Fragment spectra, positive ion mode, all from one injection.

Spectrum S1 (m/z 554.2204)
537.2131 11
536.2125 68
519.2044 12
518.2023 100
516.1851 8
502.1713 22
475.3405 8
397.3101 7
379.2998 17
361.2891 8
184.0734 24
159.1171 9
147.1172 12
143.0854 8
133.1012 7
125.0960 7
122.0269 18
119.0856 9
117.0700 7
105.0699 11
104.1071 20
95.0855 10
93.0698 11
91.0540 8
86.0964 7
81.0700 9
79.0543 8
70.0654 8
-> Precursor loses H2O to 536.2125. By mass alone: 159.1171 C12H15+, 147.1172 C11H15+, 143.0854 C11H11+, 133.1012 C10H13+, 125.0960 C8H13O+, 119.0856 C9H11+, 117.0700 C9H9+, 105.0699 C8H9+, 104.1071 C5H14NO+, 95.0855 C7H11+, 93.0698 C7H9+, 91.0540 C7H7+, 86.0964 C5H12N+, 81.0700 C6H9+, 79.0543 C6H7+, 70.0654 C4H8N+. Eluted at 3.1 min.

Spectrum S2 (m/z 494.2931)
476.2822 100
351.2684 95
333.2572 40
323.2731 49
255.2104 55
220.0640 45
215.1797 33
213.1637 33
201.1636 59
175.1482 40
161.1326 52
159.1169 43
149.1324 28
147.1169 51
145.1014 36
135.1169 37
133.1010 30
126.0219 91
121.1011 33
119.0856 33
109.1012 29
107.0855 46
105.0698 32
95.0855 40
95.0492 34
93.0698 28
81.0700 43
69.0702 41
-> Tentatively CC(C1CC1C(=O)NCCS(=O)(=O)O)C1CCC2C3C(O)CC4CC(O)CCC4(C)C3CCC12C (C27H45NO6S, [M+H-H2O]+). Likely class: Steroids and steroid derivatives. Eluted at 3.2 min.
Annotated peaks: 69.0702: C5H9+ | 81.0700: C6H9+ | 93.0698: C7H9+ | 95.0492: C6H7O+ | 95.0855: C7H11+ | 105.0698: C8H9+ | 107.0855: C8H11+ | 109.1012: C8H13+ | 119.0856: C9H11+ | 121.1011: C9H13+ | 126.0219: C2H8NO3S+ | 133.1010: C10H13+ | 135.1169: C10H15+ | 145.1014: C11H13+ | 147.1169: C11H15+ | 149.1324: C11H17+ | 159.1169: C12H15+ | 161.1326: C12H17+ | 175.1482: C13H19+ | 201.1636: C15H21+ | 213.1637: C16H21+ | 215.1797: C16H23+ | 220.0640: C8H14NO4S+ | 255.2104: C19H27+ | 323.2731: C24H35+ | 333.2572: C25H33+ | 351.2684: C25H35O+ | 476.2822: C27H42NO4S+
Ranked candidates for C27H45NO6S [M+H-H2O]+: CC(C1CC1C(=O)NCCS(=O)(=O)O)C1CCC2C3C(O)CC4CC(O)CCC4(C)C3CCC12C (0.67) | other (0.33)

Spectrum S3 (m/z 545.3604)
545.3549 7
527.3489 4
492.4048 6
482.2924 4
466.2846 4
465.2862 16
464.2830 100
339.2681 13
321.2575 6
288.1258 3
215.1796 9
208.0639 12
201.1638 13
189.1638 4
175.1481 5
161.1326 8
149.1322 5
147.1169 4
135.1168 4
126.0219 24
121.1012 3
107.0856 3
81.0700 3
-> Likely formula C28H49NO6S ([M+NH4]+, ion C28H53N2O6S+). Likely class: Steroids and steroid derivatives. Eluted at 3.1 min.
Annotated peaks: 126.0219: C2H8NO3S+ | 135.1168: C10H15+ | 147.1169: C11H15+ | 149.1322: C11H17+ | 161.1326: C12H17+ | 175.1481: C13H19+ | 189.1638: C14H21+ | 201.1638: C15H21+ | 208.0639: C7H14NO4S+ | 215.1796: C16H23+ | 321.2575: C16H37N2O2S+ | 464.2830: C26H42NO4S+ | 527.3489: C28H51N2O5S+
Ranked candidates for C28H49NO6S [M+NH4]+: CCOC1CCC2(C)C(C1)CC(O)C1C2CCC2(C)C(C(C)CCC(=O)NCCS(=O)(=O)O)CCC12 (0.07) | CCOC1CC2CC(O)CCC2(C)C2CCC3(C)C(C(C)CCC(=O)NCCS(=O)(=O)O)CCC3C12 (0.06) | CCOS(=O)(=O)CCNC(=O)CCC(C)C1CCC2C3C(O)CC4CC(O)CCC4(C)C3CCC12C (0.05) | COC1CCC2(C)C(C1)CC(OC)C1C2CCC2(C)C(C(C)CCC(=O)NCCS(=O)(=O)O)CCC12 (0.03) | other (0.79)

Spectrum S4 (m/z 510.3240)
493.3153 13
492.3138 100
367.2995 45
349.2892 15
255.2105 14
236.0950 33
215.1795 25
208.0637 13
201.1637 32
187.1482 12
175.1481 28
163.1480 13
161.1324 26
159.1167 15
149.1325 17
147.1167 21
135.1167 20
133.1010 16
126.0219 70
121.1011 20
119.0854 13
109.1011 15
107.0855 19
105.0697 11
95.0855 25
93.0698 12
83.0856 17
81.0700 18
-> Tentatively CC(CCCCC(=O)NCCS(=O)(=O)O)C1CCC2C3C(O)CC4CC(O)CCC4(C)C3CCC12C or a related isomer (C28H49NO6S, [M+H-H2O]+). Likely class: Steroids and steroid derivatives. Eluted at 3.4 min.
Annotated peaks: 81.0700: C6H9+ | 83.0856: C6H11+ | 93.0698: C7H9+ | 95.0855: C7H11+ | 105.0697: C8H9+ | 107.0855: C8H11+ | 109.1011: C8H13+ | 119.0854: C9H11+ | 121.1011: C9H13+ | 126.0219: C2H8NO3S+ | 133.1010: C10H13+ | 135.1167: C10H15+ | 147.1167: C11H15+ | 149.1325: C11H17+ | 159.1167: C12H15+ | 161.1324: C12H17+ | 163.1480: C12H19+ | 175.1481: C13H19+ | 187.1482: C14H19+ | 201.1637: C15H21+ | 208.0637: C7H14NO4S+ | 215.1795: C16H23+ | 236.0950: C9H18NO4S+ | 255.2105: C19H27+ | 349.2892: C26H37+ | 367.2995: C26H39O+ | 492.3138: C28H46NO4S+

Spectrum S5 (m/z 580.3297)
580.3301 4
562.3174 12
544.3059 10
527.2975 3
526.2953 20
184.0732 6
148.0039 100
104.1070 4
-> Tentatively CC(CCCC(C)C1CCC2C3C(O)CC4CC(O)CCC4(C)C3CC(O)C12C)C(=O)NCCS(=O)(=O)O or a related isomer (C29H51NO7S, [M+Na]+). Likely class: Steroids and steroid derivatives. Eluted at 3.3 min.
Annotated peaks: 104.1070: C5H14NO+ | 148.0039: C2H7NNaO3S+ | 184.0732: C10H11NNaO+ | 562.3174: C29H49NNaO6S+ | 580.3301: C29H51NNaO7S+ (precursor)

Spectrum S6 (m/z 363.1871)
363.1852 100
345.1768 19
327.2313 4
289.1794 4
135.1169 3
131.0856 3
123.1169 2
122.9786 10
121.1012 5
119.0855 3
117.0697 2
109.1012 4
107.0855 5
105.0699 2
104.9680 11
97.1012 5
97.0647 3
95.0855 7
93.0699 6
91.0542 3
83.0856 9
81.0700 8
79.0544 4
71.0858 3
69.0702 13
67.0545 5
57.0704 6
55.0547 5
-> Precursor loses H2O to 345.1768. By mass alone: 135.1169 C10H15+, 131.0856 C10H11+, 123.1169 C9H15+, 121.1012 C9H13+, 119.0855 C9H11+, 117.0697 C9H9+, 109.1012 C8H13+, 107.0855 C8H11+, 105.0699 C8H9+, 97.1012 C7H13+, 97.0647 C6H9O+, 95.0855 C7H11+, 93.0699 C7H9+, 91.0542 C7H7+, 83.0856 C6H11+, 81.0700 C6H9+, 79.0544 C6H7+, 71.0858 C5H11+, 69.0702 C5H9+, 67.0545 C5H7+, 57.0704 C4H9+, 55.0547 C4H7+. Eluted at 3.3 min.

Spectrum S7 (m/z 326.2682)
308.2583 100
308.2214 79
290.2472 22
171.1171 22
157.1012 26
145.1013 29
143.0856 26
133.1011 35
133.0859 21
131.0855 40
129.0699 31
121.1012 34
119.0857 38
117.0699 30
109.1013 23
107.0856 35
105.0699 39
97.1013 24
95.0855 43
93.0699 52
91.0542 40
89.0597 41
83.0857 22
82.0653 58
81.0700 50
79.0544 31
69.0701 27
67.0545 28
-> Likely formula C19H35NO3 ([M+H]+, ion C19H36NO3+). Eluted at 3.1 min.
Annotated peaks: 67.0545: C5H7+ | 69.0701: C5H9+ | 79.0544: C6H7+ | 81.0700: C6H9+ | 82.0653: C5H8N+ | 83.0857: C6H11+ | 91.0542: C7H7+ | 93.0699: C7H9+ | 95.0855: C7H11+ | 97.1013: C7H13+ | 105.0699: C8H9+ | 107.0856: C8H11+ | 109.1013: C8H13+ | 117.0699: C9H9+ | 119.0857: C9H11+ | 121.1012: C9H13+ | 129.0699: C10H9+ | 131.0855: C10H11+ | 133.1011: C10H13+ | 143.0856: C11H11+ | 145.1013: C11H13+ | 157.1012: C12H13+ | 171.1171: C13H15+ | 290.2472: C19H32NO+ | 308.2583: C19H34NO2+

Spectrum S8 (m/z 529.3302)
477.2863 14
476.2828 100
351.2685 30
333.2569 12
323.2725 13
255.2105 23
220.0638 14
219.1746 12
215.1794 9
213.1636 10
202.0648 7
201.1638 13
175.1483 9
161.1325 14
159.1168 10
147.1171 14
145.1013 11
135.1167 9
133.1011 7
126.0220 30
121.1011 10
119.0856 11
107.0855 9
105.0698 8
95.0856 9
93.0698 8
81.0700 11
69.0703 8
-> Tentatively CC(C1CC1C(=O)NCCS(=O)(=O)O)C1CCC2C3C(O)CC4CC(O)CCC4(C)C3CCC12C (C27H45NO6S, [M+NH4]+). Likely class: Steroids and steroid derivatives. Eluted at 3.3 min.
Annotated peaks: 69.0703: C5H9+ | 81.0700: C6H9+ | 93.0698: C7H9+ | 95.0856: C7H11+ | 105.0698: C8H9+ | 107.0855: C8H11+ | 119.0856: C9H11+ | 121.1011: C9H13+ | 126.0220: C2H8NO3S+ | 133.1011: C10H13+ | 135.1167: C10H15+ | 145.1013: C11H13+ | 147.1171: C11H15+ | 159.1168: C12H15+ | 161.1325: C12H17+ | 175.1483: C13H19+ | 201.1638: C15H21+ | 202.0648: C15H8N+ | 213.1636: C16H21+ | 215.1794: C16H23+ | 219.1746: C15H23O+ | 220.0638: C8H14NO4S+ | 255.2105: C19H27+ | 323.2725: C24H35+ | 476.2828: C27H42NO4S+
Ranked candidates for C27H45NO6S [M+NH4]+: CC(C1CC1C(=O)NCCS(=O)(=O)O)C1CCC2C3C(O)CC4CC(O)CCC4(C)C3CCC12C (0.67) | CC(C=CCC(=O)NCCS(=O)(=O)O)C1CCC2C3C(O)CC4CC(O)CCC4(C)C3CCC12C (in silico) (0.04) | other (0.29)

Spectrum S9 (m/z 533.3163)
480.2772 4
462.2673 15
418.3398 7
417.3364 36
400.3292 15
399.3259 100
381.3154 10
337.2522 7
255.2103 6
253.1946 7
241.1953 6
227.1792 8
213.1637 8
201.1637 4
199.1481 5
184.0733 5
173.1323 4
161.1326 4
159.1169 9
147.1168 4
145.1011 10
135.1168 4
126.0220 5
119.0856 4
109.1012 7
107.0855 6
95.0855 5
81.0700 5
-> Composition C27H49O8S+; not identified further. Eluted at 3.2 min.

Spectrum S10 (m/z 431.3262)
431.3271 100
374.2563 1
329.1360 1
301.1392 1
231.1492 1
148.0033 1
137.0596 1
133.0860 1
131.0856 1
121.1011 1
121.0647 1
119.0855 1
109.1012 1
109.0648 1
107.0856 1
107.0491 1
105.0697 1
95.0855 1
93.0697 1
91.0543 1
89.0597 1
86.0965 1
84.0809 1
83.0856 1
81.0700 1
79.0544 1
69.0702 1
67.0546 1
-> Ion formula probably C26H43N2O3+. Eluted at 3.3 min.
Annotated peaks: 67.0546: C5H7+ | 69.0702: C5H9+ | 79.0544: C6H7+ | 81.0700: C6H9+ | 83.0856: C6H11+ | 84.0809: C5H10N+ | 86.0965: C5H12N+ | 91.0543: C7H7+ | 93.0697: C7H9+ | 95.0855: C7H11+ | 105.0697: C8H9+ | 107.0491: C7H7O+ | 107.0856: C8H11+ | 109.0648: C7H9O+ | 109.1012: C8H13+ | 119.0855: C9H11+ | 121.0647: C8H9O+ | 121.1011: C9H13+ | 131.0856: C10H11+ | 137.0596: C8H9O2+ | 231.1492: C14H19N2O+ | 374.2563: C22H34N2O3+• | 431.3271: C26H43N2O3+ (precursor)

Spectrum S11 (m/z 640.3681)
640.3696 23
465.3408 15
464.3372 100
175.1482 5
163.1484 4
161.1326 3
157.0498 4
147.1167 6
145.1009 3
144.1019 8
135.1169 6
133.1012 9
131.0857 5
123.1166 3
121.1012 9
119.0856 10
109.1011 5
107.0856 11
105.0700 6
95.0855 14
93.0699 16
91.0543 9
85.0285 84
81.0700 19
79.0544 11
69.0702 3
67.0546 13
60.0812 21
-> Likely formula C33H53NO11 ([M+H]+, ion C33H54NO11+). Eluted at 3.2 min.
Annotated peaks: 60.0812: C3H10N+ | 67.0546: C5H7+ | 79.0544: C6H7+ | 81.0700: C6H9+ | 85.0285: C4H5O2+ | 91.0543: C7H7+ | 93.0699: C7H9+ | 95.0855: C7H11+ | 105.0700: C8H9+ | 107.0856: C8H11+ | 109.1011: C8H13+ | 119.0856: C9H11+ | 121.1012: C9H13+ | 131.0857: C10H11+ | 133.1012: C10H13+ | 135.1169: C10H15+ | 144.1019: C7H14NO2+ | 147.1167: C11H15+ | 157.0498: C7H9O4+ | 175.1482: C13H19+ | 464.3372: C27H46NO5+ | 640.3696: C33H54NO11+ (precursor)
Ranked candidates for C33H53NO11 [M+H]+: C[N+](C)(C)CC(CC(=O)[O-])OC(=O)CCCC=CCC=CCC=CCC=CCCCCCOC1OC(C(=O)O)C(O)C(O)C1O (in silico) (0.14) | other (0.86)

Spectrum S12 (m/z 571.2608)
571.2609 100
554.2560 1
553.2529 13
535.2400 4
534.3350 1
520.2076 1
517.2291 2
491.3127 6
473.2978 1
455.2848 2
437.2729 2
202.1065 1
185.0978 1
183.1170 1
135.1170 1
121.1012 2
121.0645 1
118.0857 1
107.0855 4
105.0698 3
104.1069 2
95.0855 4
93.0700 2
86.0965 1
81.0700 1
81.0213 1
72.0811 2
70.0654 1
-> Ion formula probably C28H40N2NaO9+. Eluted at 3.2 min.
Annotated peaks: 70.0654: C4H8N+ | 72.0811: C4H10N+ | 81.0700: C6H9+ | 86.0965: C5H12N+ | 93.0700: C7H9+ | 95.0855: C7H11+ | 104.1069: C5H14NO+ | 105.0698: C8H9+ | 107.0855: C8H11+ | 118.0857: C5H12NO2+ | 121.0645: C8H9O+ | 121.1012: C9H13+ | 135.1170: C10H15+ | 183.1170: C14H15+ | 202.1065: C9H16NO4+ | 553.2529: C28H38N2NaO8+ | 571.2609: C28H40N2NaO9+ (precursor)

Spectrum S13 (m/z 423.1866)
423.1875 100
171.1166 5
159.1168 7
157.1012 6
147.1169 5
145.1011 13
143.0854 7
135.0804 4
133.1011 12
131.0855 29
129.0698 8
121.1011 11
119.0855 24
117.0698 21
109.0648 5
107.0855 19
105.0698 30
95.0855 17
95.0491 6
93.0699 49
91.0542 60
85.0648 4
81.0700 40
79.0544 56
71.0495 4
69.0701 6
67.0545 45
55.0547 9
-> Ranked ion formulas (unconfirmed): C18H31O11+, score 0.55; C19H27N4O7+, score 0.21. If C18H31O11+: fragments: 171.1166 C13H15+, 159.1168 C12H15+, 157.1012 C12H13+, 147.1169 C11H15+, 145.1011 C11H13+, 143.0854 C11H11+, 135.0804 C9H11O+, 133.1011 C10H13+, 131.0855 C10H11+, 129.0698 C10H9+, 121.1011 C9H13+, 119.0855 C9H11+, 117.0698 C9H9+, 109.0648 C7H9O+, 107.0855 C8H11+, 105.0698 C8H9+, 95.0855 C7H11+, 95.0491 C6H7O+, 93.0699 C7H9+, 91.0542 C7H7+, 85.0648 C5H9O+, 81.0700 C6H9+, 79.0544 C6H7+, 71.0495 C4H7O+, 69.0701 C5H9+, 67.0545 C5H7+, 55.0547 C4H7+. Eluted at 3.4 min.

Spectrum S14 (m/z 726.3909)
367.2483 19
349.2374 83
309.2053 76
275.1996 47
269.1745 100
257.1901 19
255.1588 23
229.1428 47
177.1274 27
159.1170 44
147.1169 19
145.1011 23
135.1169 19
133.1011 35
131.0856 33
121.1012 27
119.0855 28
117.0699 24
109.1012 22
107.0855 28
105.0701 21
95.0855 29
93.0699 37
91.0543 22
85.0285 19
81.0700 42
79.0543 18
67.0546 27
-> Ion formula probably C33H60NO16+. Eluted at 3.0 min.
Annotated peaks: 67.0546: C5H7+ | 79.0543: C6H7+ | 81.0700: C6H9+ | 85.0285: C4H5O2+ | 91.0543: C7H7+ | 93.0699: C7H9+ | 95.0855: C7H11+ | 105.0701: C8H9+ | 107.0855: C8H11+ | 109.1012: C8H13+ | 117.0699: C9H9+ | 119.0855: C9H11+ | 121.1012: C9H13+ | 131.0856: C10H11+ | 133.1011: C10H13+ | 135.1169: C10H15+ | 145.1011: C11H13+ | 147.1169: C11H15+ | 159.1170: C12H15+ | 177.1274: C12H17O+ | 229.1428: C12H21O4+ | 255.1588: C14H23O4+ | 257.1901: C18H25O+ | 269.1745: C15H25O4+ | 275.1996: C18H27O2+ | 309.2053: C18H29O4+ | 349.2374: C21H33O4+ | 367.2483: C21H35O5+

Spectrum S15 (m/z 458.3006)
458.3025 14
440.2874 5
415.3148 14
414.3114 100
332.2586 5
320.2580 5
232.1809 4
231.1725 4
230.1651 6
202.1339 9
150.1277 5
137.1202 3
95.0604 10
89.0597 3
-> Ion formula probably C26H40N3O4+. This ion alone may not settle the call. Eluted at 3.4 min.
Annotated peaks: 95.0604: C5H7N2+ | 150.1277: C10H16N+ | 202.1339: C12H16N3+ | 230.1651: C14H20N3+ | 320.2580: C20H34NO2+ | 332.2586: C21H34NO2+ | 414.3114: C25H40N3O2+ | 458.3025: C26H40N3O4+ (precursor)

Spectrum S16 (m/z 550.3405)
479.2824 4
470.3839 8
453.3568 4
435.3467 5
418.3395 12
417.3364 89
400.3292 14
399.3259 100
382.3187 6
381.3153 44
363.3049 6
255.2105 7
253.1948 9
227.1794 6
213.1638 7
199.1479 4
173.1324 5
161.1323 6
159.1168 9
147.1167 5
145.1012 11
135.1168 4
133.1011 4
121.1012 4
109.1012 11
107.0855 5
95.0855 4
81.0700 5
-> Likely formula C27H48O8S ([M+NH4]+, ion C27H52NO8S+). Eluted at 3.2 min.

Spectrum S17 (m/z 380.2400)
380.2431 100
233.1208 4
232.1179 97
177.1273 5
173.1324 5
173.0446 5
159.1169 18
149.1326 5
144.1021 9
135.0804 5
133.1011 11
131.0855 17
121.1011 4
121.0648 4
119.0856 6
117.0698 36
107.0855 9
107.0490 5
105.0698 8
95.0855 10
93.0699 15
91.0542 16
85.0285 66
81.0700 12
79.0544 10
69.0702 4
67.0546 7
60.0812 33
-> Tentatively the lipid CAR 14:4;O (C21H33NO5, [M+H]+). Eluted at 3.0 min.
Annotated peaks: 60.0812: C3H10N+ | 67.0546: C5H7+ | 79.0544: C6H7+ | 81.0700: C6H9+ | 85.0285: C4H5O2+ | 91.0542: C7H7+ | 93.0699: C7H9+ | 95.0855: C7H11+ | 105.0698: C8H9+ | 107.0490: C7H7O+ | 107.0855: C8H11+ | 117.0698: C9H9+ | 119.0856: C9H11+ | 121.0648: C8H9O+ | 131.0855: C10H11+ | 133.1011: C10H13+ | 135.0804: C9H11O+ | 144.1021: C7H14NO2+ | 149.1326: C11H17+ | 159.1169: C12H15+ | 173.0446: C7H9O5+ | 173.1324: C13H17+ | 177.1273: C12H17O+ | 232.1179: C10H18NO5+ | 380.2431: C21H34NO5+ (precursor)

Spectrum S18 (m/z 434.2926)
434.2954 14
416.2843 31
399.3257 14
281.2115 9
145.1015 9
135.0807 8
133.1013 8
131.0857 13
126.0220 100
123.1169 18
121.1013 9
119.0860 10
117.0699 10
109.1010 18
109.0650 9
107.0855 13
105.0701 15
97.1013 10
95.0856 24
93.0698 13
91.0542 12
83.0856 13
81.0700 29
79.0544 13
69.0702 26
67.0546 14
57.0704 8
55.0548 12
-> Tentatively the lipid FA 20:1;O amide of taurine (C22H43NO5S, [M+H]+). Eluted at 3.2 min.
Annotated peaks: 55.0548: C4H7+ | 57.0704: C4H9+ | 67.0546: C5H7+ | 69.0702: C5H9+ | 79.0544: C6H7+ | 81.0700: C6H9+ | 83.0856: C6H11+ | 91.0542: C7H7+ | 93.0698: C7H9+ | 95.0856: C7H11+ | 97.1013: C7H13+ | 105.0701: C8H9+ | 107.0855: C8H11+ | 109.0650: C7H9O+ | 109.1010: C8H13+ | 117.0699: C9H9+ | 119.0860: C9H11+ | 121.1013: C9H13+ | 123.1169: C9H15+ | 126.0220: C2H8NO3S+ | 131.0857: C10H11+ | 133.1013: C10H13+ | 135.0807: C9H11O+ | 145.1015: C11H13+ | 281.2115: C17H29O3+ | 416.2843: C22H42NO4S+ | 434.2954: C22H44NO5S+ (precursor)

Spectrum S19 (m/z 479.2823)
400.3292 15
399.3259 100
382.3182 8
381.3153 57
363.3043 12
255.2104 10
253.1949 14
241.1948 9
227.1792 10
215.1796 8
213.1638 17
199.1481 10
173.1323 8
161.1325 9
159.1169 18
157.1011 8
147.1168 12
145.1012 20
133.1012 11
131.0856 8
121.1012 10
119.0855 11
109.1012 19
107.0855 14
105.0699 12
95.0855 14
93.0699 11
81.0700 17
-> Likely formula C27H46O7S ([M+H-2H2O]+, ion C27H43O5S+). Likely class: Steroids and steroid derivatives. Eluted at 3.2 min.
Annotated peaks: 81.0700: C6H9+ | 93.0699: C7H9+ | 95.0855: C7H11+ | 105.0699: C8H9+ | 107.0855: C8H11+ | 109.1012: C8H13+ | 119.0855: C9H11+ | 121.1012: C9H13+ | 131.0856: C10H11+ | 133.1012: C10H13+ | 145.1012: C11H13+ | 147.1168: C11H15+ | 157.1011: C12H13+ | 159.1169: C12H15+ | 161.1325: C12H17+ | 173.1323: C13H17+ | 199.1481: C15H19+ | 213.1638: C16H21+ | 215.1796: C16H23+ | 227.1792: C17H23+ | 241.1948: C18H25+ | 253.1949: C19H25+ | 255.2104: C19H27+ | 381.3153: C27H41O+ | 399.3259: C27H43O2+

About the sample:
Source given for the study: environmental samples
Acquired on: Q Exactive
Study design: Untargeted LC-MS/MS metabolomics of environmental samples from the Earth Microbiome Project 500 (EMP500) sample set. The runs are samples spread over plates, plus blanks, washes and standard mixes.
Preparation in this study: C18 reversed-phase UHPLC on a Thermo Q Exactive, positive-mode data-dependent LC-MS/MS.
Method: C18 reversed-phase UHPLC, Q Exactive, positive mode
Title: EMP 500 Metabolomics
